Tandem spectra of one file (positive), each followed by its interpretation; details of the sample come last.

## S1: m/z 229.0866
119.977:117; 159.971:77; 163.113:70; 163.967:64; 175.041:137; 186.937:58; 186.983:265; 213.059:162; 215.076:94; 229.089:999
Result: Ion formula probably C14H13O3+. tR 12.9 min.

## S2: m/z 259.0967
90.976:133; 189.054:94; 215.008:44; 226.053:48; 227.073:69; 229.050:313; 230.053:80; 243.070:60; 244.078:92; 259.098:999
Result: Ion C15H15O4+, likely [M+H]+ of C15H14O4; structure open. tR 13.3 min.

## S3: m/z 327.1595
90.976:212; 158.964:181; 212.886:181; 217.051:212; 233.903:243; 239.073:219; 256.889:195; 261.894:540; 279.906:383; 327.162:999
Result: Ion formula probably C20H23O4+. A better scan would help confirm this. Much of the strong signal is not assigned to this ion. tR 13.2 min.

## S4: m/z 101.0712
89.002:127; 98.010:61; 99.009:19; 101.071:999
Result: Ion formula probably C4H9N2O+. A better scan would help confirm this. tR 13.3 min.

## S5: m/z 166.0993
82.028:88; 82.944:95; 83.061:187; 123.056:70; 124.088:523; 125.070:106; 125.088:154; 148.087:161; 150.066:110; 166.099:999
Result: Ion C8H12N3O+, likely [M+H]+ of C8H11N3O; structure open. tR 13.2 min.
Fragment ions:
  m/z 82.028 C4H4NO+ (loss of C4H8N2)
  m/z 83.061 C4H7N2+ (loss of C4H5NO)
  m/z 123.056 C6H7N2O+ (loss of C2H5N)
  m/z 124.088 C6H10N3+ (loss of C2H2O)
  m/z 148.087 C8H10N3+ (loss of H2O)
  m/z 150.066 C7H8N3O+ (loss of CH4)
  m/z 166.099 C8H12N3O+ (precursor)

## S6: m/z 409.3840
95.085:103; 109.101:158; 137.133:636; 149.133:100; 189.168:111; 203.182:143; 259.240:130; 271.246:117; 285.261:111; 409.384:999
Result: Ion formula probably C30H49+. tR 13.0 min.
Fragment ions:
  m/z 95.085 C7H11+
  m/z 109.101 C8H13+
  m/z 137.133 C10H17+
  m/z 149.133 C11H17+
  m/z 203.182 C15H23+
  m/z 271.246 C20H31+
  m/z 285.261 C21H33+
  m/z 409.384 C30H49+ (precursor)

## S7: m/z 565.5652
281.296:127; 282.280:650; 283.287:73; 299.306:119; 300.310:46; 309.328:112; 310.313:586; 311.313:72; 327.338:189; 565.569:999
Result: Likely N-[2-(hexadecanoylamino)ethyl]octadecanamide, CCCCCCCCCCCCCCCCCC(=O)NCCNC(=O)CCCCCCCCCCCCCCC or a close isomer (C36H72N2O2, [M+H]+). tR 13.1 min.
Possible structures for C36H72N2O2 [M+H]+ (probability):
  N-[2-(hexadecanoylamino)ethyl]octadecanamide, CCCCCCCCCCCCCCCCCC(=O)NCCNC(=O)CCCCCCCCCCCCCCC: 0.72
  none of these: 0.28
Fragment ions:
  m/z 281.296 C18H37N2+
  m/z 282.280 C18H36NO+
  m/z 299.306 C18H39N2O+
  m/z 309.328 C20H41N2+
  m/z 310.313 C20H40NO+
  m/z 327.338 C20H43N2O+
  m/z 565.569 C36H73N2O2+ (precursor)

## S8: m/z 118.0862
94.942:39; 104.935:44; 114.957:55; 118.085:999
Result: Ion formula probably C5H12NO2+. tR 12.8 min.

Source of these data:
Species: Citrus sinensis
Acquired on: maXis 4G
Preparation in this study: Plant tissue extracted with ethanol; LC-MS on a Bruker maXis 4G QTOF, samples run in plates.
Strain: Hamlin
Material: Leaf
Genotype: rootstock: Swingle
Hlb disease rating: 1
Health: Survivor
Project: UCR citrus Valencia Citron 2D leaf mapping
